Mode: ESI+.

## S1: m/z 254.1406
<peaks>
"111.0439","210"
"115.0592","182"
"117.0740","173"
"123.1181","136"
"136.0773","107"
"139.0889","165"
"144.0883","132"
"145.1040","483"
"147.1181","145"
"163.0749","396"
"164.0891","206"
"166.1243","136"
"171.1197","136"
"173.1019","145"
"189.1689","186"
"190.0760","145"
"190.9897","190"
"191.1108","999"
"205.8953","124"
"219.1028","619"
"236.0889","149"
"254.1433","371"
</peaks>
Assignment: Tentative composition C13H20NO4+. This scan alone may not settle the call. Much of the strong signal is not assigned to this ion. Eluted at 2.9 min.

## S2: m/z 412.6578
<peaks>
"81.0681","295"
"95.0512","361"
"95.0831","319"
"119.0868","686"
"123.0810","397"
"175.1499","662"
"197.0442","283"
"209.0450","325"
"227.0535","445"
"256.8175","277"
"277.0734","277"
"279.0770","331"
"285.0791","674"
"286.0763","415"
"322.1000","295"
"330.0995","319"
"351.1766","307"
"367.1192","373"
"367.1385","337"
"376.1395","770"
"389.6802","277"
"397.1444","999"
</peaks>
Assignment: Small ions: 119.0868 C9H11+. No formula scored well. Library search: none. Eluted at 3.7 min.

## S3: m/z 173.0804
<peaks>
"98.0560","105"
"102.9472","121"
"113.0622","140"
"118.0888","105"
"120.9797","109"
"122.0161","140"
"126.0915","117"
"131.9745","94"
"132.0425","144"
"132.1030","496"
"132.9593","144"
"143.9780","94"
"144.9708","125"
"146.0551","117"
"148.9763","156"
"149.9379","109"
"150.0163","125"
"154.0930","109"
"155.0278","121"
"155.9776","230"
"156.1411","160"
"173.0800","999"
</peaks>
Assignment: Tentative composition C6H14NaO4+. The call may need more than this one scan. Much of the strong signal is not assigned to this ion. Eluted at 0.8 min.

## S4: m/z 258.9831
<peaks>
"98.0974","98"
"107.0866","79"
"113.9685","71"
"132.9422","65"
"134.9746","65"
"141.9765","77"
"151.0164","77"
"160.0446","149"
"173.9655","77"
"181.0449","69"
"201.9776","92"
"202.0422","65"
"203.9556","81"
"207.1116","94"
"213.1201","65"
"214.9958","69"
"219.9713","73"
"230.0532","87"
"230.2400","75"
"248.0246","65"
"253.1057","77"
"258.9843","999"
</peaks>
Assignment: Tentative composition C7H8BrN4O2+. Eluted at 1.3 min.

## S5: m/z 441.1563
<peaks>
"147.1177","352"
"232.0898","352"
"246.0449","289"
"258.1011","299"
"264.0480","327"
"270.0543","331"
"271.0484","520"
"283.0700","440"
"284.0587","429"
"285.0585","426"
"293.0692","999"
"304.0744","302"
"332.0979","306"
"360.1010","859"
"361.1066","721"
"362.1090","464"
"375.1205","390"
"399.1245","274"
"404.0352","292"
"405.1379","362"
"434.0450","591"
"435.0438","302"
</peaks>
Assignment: Losses from the precursor: 2 H2O to 405.1379. Small ions: 147.1177 C11H15+. No formula scored well. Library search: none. Eluted at 3.7 min.

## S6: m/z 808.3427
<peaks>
"151.0766","52" C9H11O2+
"347.1053","131"
"362.1185","60"
"369.0867","175"
"370.0894","45"
"383.0898","339"
"384.0934","175"
"436.0839","69"
"454.0920","85"
"535.1755","43"
"593.2102","43" C29H34N2NaO10+
"662.2797","60"
"663.2842","91"
"716.2970","120"
"748.3234","54" C41H47N3NaO9+ (loss of C2H4O2)
"749.3270","47"
"754.3328","116"
"776.3128","90"
"777.3094","58"
"786.3585","78"
"805.3372","52"
"808.3430","999" C43H51N3NaO11+ precursor
</peaks>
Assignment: Likely Rifaximin, COC1C=COC2(C)Oc3c(C)c(O)c4c(O)c(c5c(nc6cc(C)ccn65)c4c3C2=O)NC(=O)C(C)=CC=CC(C)C(O)C(C)C(O)C(C)C(OC(C)=O)C1C (C43H51N3O11, [M+Na]+). (p = 0.72). Eluted at 3.6 min.
Structure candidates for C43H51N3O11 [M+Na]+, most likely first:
  0.72 Rifaximin, COC1C=COC2(C)Oc3c(C)c(O)c4c(O)c(c5c(nc6cc(C)ccn65)c4c3C2=O)NC(=O)C(C)=CC=CC(C)C(O)C(C)C(O)C(C)C(OC(C)=O)C1C
  0.07 COC1C=COC2(C)Oc3c(C)c(O)c4c(c3C2=O)C(=N)C(Nc2ccccc2)=C(NC(=O)C(C)=CC=CC(C)C(O)C(C)C(O)C(C)C(OC(C)=O)C1C)C4=O
  0.04 CCc1ccn2c(c1)nc1c3c4c5cc(O)c3c(O)c(c12)NC(=O)C(C)=CC=CC(C)C(O)C(C)C(O)C(C)C(OC(C)=O)C(C)C(OC)C=COC(C)(O5)C4=O
  0.17 none of these

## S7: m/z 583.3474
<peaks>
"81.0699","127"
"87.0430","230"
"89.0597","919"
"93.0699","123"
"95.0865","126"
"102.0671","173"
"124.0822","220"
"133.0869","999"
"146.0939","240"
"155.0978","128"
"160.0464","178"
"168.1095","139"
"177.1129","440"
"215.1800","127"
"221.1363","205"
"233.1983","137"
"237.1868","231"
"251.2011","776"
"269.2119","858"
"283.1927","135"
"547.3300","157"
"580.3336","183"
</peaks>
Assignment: Losses from the precursor: 2 H2O to 547.3300. Small ions: 95.0865 C7H11+, 93.0699 C7H9+, 89.0597 C4H9O2+, 81.0699 C6H9+. No formula scored well. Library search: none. Eluted at 3.0 min.

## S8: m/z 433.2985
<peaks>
"81.0698","265" C6H9+
"93.0720","243"
"95.0498","337" C6H7O+
"95.0885","196"
"109.0656","230" C7H9O+
"119.0797","187"
"128.0632","190" C10H8+•
"135.0817","185" C9H11O+
"145.1007","198" C11H13+
"175.1117","303" C12H15O+
"177.1289","174" C12H17O+
"207.1124","684"
"235.1345","584" C14H19O3+
"245.1597","285"
"271.1717","194" C18H23O2+
"379.2615","415"
"380.2653","223"
"397.2745","999" C26H37O3+ (loss of 2 H2O)
"398.2773","227"
"414.2239","190"
"415.2885","263" C26H39O4+ (loss of H2O)
"431.2317","292"
</peaks>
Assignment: Tentative composition C26H41O5+. (p = 0.53). Eluted at 3.0 min.

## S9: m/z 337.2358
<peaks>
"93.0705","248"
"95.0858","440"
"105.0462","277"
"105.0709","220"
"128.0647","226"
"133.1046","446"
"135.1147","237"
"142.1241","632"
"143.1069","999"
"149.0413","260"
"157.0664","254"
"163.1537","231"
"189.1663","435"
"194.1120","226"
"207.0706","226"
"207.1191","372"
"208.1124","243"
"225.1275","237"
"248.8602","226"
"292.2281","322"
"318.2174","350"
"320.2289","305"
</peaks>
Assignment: Tentative composition C20H33O4+. This scan alone may not settle the call. Much of the strong signal is not assigned to this ion. Eluted at 3.0 min.

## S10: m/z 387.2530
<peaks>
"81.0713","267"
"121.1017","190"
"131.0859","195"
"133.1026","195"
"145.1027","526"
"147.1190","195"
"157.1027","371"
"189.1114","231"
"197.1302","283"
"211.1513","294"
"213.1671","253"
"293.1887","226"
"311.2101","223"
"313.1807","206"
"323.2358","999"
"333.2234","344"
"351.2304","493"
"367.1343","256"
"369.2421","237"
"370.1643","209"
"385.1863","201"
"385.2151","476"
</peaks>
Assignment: Ion formula C24H35O4+; adduct and structure open. Eluted at 3.0 min.

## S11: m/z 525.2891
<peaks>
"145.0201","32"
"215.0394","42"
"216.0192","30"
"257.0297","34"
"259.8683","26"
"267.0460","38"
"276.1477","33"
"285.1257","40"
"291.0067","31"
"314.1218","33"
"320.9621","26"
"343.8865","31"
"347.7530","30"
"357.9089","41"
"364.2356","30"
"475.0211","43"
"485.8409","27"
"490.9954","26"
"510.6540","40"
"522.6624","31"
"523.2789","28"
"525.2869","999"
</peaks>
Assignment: Tentative composition C22H46NaO12+. This ion alone may not settle the call. Eluted at 1.6 min.

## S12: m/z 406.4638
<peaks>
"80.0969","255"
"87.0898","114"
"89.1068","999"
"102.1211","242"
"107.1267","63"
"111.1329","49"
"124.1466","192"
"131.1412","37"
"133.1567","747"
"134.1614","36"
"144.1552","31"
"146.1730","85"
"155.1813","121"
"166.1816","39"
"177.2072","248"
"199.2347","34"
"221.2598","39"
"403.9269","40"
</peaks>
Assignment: Small ions: 155.1813 C11H23+, 89.1068 C4H13N2+. No formula scored well. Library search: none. Eluted at 2.6 min.

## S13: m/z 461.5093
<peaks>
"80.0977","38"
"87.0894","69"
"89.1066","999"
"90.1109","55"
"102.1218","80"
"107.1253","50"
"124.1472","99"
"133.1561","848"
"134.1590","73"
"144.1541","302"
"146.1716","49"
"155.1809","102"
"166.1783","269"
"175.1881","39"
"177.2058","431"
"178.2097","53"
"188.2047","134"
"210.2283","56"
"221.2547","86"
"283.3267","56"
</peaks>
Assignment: Small ions: 155.1809 C11H23+, 89.1066 C4H13N2+. No formula scored well. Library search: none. Eluted at 2.6 min.

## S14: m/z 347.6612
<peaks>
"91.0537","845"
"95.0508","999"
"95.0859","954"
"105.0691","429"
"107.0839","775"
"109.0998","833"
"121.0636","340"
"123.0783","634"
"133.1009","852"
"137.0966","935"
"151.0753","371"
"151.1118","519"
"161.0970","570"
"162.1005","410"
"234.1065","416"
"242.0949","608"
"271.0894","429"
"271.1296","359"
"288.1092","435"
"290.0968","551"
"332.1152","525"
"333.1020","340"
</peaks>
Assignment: Small ions: 95.0859 C7H11+, 95.0508 C6H7O+. No formula scored well. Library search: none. Eluted at 3.6 min.

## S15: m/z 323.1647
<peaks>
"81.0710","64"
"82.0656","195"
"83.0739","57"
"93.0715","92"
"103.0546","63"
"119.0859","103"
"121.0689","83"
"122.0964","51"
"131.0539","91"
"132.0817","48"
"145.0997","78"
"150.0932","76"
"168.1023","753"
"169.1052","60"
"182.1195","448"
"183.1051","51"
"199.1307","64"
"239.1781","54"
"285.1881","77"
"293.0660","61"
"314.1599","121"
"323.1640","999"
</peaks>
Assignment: Tentative composition C19H24NaO3+. This ion alone may not settle the call. Much of the strong signal is not assigned to this ion. Eluted at 2.8 min.

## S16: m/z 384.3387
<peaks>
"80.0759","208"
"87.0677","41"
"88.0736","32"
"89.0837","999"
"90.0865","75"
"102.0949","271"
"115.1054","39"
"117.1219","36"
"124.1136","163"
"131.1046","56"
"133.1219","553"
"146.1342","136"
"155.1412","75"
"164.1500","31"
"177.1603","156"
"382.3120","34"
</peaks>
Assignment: Small ions: 133.1219 C7H17O2+, 124.1136 C8H14N+. No formula scored well. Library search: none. Eluted at 2.6 min.

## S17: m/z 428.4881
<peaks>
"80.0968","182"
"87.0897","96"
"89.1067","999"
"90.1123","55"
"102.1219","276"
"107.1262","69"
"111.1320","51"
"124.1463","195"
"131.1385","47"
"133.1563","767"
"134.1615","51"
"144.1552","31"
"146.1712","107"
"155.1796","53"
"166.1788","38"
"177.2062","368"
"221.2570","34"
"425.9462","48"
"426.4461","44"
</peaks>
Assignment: Small ions: 155.1796 C11H23+, 89.1067 C4H13N2+. No formula scored well. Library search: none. Eluted at 2.6 min.

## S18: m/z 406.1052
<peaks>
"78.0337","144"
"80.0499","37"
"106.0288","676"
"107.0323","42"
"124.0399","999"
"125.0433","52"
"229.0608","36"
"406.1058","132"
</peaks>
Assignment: Small ions: 78.0337 C5H4N+. Ranked ion formulas (unconfirmed): C21H16N3O6+, score 0.19. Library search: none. Eluted at 3.1 min.

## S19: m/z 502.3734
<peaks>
"85.0995","242"
"87.0435","250" C4H7O2+
"89.0608","747"
"95.0873","220"
"103.0391","223" C4H7O3+
"121.0650","548" C8H9O+
"121.0889","149"
"133.0855","758"
"135.0800","144" C9H11O+
"165.0937","444"
"175.1445","181"
"177.1138","211"
"209.1194","171" C12H17O3+
"247.2088","203"
"291.2307","436"
"359.2073","999" C18H31O7+
"421.2207","135"
"485.3494","884" C27H49O7+ (loss of NH3)
"486.3531","207"
"499.3025","202"
"500.3058","248"
"502.3711","127" C27H52NO7+ precursor
</peaks>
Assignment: Ion C27H52NO7+, likely [M+NH4]+ of C27H48O7; structure open. (p = 0.79). Eluted at 4.8 min.
Structure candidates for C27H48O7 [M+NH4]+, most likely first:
  0.50 CCCCCCC(C)(C)c1ccc(OCCOCCOCCOCCOCCOCCO)cc1
  0.50 none of these

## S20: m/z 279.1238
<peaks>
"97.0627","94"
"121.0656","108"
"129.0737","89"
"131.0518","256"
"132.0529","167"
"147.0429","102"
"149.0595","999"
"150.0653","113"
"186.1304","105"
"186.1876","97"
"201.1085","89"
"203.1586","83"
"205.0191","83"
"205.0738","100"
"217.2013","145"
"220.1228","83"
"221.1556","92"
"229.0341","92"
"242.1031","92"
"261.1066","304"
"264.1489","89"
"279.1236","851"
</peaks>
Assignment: Tentative composition C15H19O5+. Eluted at 2.9 min.

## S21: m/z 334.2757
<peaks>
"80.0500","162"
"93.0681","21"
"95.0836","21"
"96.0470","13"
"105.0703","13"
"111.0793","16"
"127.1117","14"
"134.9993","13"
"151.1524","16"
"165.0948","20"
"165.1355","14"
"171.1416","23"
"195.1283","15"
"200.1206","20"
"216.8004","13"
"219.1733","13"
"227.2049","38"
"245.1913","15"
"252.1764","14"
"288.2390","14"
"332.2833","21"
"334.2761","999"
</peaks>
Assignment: Tentative composition C21H36NO2+. Eluted at 3.8 min.

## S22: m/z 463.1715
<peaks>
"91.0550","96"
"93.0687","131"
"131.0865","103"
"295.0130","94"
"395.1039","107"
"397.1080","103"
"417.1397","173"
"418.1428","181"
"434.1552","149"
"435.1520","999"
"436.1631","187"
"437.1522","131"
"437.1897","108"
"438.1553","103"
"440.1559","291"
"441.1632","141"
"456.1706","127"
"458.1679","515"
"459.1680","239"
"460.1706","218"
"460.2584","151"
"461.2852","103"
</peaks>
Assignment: Losses from the precursor: HCN to 436.1631. Small ions: 131.0865 C10H11+, 91.0550 C7H7+. No formula scored well. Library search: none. Eluted at 3.8 min.

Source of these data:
Sample origin: Homo sapiens
Acquired on: maXis
Study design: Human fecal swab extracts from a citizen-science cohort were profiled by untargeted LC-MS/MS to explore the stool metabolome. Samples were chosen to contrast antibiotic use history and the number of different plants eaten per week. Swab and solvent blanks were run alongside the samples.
Extract: 90% ethanol
Material: feces (swab extract)
Project: AMG 500 09202016
Keywords: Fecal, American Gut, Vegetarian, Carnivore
